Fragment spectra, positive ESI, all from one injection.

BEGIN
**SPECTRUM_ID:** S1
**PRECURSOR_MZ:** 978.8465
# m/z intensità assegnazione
315.2688 1 C22H35O+
339.2909 1 C21H39O3+
341.2886 1
601.5148 1
603.5324 13 C39H71O4+
629.5493 11 C41H73O4+
631.5656 2 C41H75O4+
651.5352 7 C43H71O4+
653.5535 3 C43H73O4+
655.5659 1 C43H75O4+
657.5798 1 C43H77O4+
677.5475 2 C45H73O4+
679.5638 14 C45H75O4+
681.5804 7 C45H77O4+
705.5832 1 C47H77O4+
943.8166 1 C63H107O5+ (H2O + NH3 lost)
957.7775 1
961.8154 18
978.8474 100 C63H112NO6+ (precursor)
END
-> The ion is C63H112NO6+. Class: Glycerolipids. RT 10.6 min.

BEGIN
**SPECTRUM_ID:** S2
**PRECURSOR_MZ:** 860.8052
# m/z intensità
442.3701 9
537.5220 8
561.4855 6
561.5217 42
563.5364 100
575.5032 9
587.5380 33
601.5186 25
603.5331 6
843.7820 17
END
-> The ion is C55H106NO5+. This scan alone may not settle the call. RT 10.8 min.

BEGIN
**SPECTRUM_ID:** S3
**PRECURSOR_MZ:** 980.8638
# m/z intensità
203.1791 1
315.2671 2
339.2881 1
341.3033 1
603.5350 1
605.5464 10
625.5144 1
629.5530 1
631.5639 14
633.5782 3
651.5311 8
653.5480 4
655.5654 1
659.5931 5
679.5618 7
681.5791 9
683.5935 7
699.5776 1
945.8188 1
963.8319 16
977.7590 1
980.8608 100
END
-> The ion is C63H114NO6+. RT 10.8 min.

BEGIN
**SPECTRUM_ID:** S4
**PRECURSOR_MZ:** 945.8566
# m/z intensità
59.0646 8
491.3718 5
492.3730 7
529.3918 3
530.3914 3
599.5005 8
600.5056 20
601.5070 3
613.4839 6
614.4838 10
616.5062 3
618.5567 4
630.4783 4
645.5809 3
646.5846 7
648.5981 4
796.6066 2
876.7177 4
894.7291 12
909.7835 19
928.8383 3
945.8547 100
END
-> The ion is C59H113N2O6+. This ion alone may not settle the call. RT 10.9 min.

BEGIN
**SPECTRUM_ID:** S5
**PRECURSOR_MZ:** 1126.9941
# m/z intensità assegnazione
545.4550 2
547.4703 9
549.4855 9
551.5018 1
571.4696 3
573.4863 21
575.5021 24
577.5174 6
599.5011 22
601.5173 23
603.5333 6
827.7103 26 C53H95O6+
829.7254 26 C53H97O6+
853.7253 32 C55H97O6+
855.7401 16 C55H99O6+
881.7557 11 C57H101O6+
1109.9642 9 C71H129O8+ (NH3 lost)
1123.4132 1
1126.9916 100 C71H132NO8+ (precursor)
END
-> Best ion formula, uncertain: C71H132NO8+. Class: Glycerolipids. RT 11.0 min.

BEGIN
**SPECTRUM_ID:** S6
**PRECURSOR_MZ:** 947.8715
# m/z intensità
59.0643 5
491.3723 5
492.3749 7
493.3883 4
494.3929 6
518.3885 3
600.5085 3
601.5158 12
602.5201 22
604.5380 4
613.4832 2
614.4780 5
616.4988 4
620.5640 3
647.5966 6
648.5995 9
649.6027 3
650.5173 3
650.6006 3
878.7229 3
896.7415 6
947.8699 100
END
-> Best ion formula, uncertain: C59H115N2O6+. This ion alone may not settle the call. RT 11.0 min.

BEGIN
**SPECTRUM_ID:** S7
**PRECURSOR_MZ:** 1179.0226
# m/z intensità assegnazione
575.5024 3
597.4880 8
599.5033 30
601.5192 28
603.5342 10
861.7294 2
863.7491 3 C57H99O5+
879.7437 60 C57H99O6+
881.7591 51 C57H101O6+
905.7546 3
1161.9963 6 C75H133O8+ (NH3 lost)
1179.0243 100 C75H136NO8+ (precursor)
END
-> Best ion formula, uncertain: C75H136NO8+. RT 11.0 min.
Candidates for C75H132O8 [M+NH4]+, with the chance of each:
CCC=CCC=CCC=CCCCCCCCC(=O)OC(COC(=O)CCCCCCCC=CCC=CCCCCC)COC(=O)CCCCCC(CCCCCCCCCCC)OC(=O)CCCCCCCC=CCCCCCCCC (in silico) 0.11
something else 0.89

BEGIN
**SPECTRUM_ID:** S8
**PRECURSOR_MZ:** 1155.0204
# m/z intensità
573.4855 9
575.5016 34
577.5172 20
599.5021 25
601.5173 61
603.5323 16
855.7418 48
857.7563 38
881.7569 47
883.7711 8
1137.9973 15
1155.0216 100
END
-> The ion is C73H136NO8+. RT 11.1 min.

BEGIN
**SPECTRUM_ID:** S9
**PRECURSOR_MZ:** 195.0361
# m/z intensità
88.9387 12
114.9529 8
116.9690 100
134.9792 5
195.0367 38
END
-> Reads as inorganic or metal-containing ion. RT 11.1 min.

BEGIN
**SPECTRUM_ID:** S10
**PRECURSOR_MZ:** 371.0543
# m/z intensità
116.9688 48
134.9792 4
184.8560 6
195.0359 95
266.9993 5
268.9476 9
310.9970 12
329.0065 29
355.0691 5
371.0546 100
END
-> Reads as metal adduct ion. RT 11.1 min.

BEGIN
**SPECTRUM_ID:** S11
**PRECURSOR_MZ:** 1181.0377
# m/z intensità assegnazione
599.5023 26
601.5174 57
603.5326 28
879.7415 4 C57H99O6+
881.7580 71 C57H101O6+
883.7733 40 C57H103O6+
1164.0137 11 C75H135O8+ (NH3 lost)
1181.0387 100 C75H138NO8+ (precursor)
END
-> Best ion formula, uncertain: C75H138NO8+. RT 11.2 min.

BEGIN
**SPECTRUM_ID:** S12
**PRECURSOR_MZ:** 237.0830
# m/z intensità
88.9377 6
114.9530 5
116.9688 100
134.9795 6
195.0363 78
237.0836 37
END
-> Probably not a sample metabolite as such: calcium adduct ion, CaC8H21O3S+. RT 11.2 min.

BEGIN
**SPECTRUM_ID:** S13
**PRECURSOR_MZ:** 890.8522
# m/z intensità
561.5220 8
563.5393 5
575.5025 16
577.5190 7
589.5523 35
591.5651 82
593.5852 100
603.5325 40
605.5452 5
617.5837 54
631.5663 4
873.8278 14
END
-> Best ion formula, uncertain: C57H112NO5+. This ion alone may not settle the call. RT 11.2 min.

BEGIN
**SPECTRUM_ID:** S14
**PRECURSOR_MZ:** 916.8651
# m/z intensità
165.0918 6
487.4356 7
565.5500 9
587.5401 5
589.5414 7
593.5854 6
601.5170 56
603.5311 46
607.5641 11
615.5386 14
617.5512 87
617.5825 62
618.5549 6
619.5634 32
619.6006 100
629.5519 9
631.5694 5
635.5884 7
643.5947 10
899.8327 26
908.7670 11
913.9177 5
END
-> The ion is C59H114NO5+. This scan alone may not settle the call. RT 11.3 min.

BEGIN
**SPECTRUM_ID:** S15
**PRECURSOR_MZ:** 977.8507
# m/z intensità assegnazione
265.2528 2 C18H33O+
575.4993 13 C35H68NaO4+
577.5190 10
603.5339 23
605.5452 6
631.5665 9
633.5778 6 C39H78NaO4+
659.5930 14 C41H80NaO4+
661.6094 32 C41H82NaO4+
663.6219 18
687.6240 23 C43H84NaO4+
689.6466 3
715.6526 2
960.8898 2
974.7621 2
977.8470 100 C62H114NaO6+ (precursor)
END
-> Best ion formula, uncertain: C62H114NaO6+. RT 11.3 min.

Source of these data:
Organism listed for the study: Homo sapiens/Rattus norvegicus
Sample metadata: method: QTOF positive mode
Data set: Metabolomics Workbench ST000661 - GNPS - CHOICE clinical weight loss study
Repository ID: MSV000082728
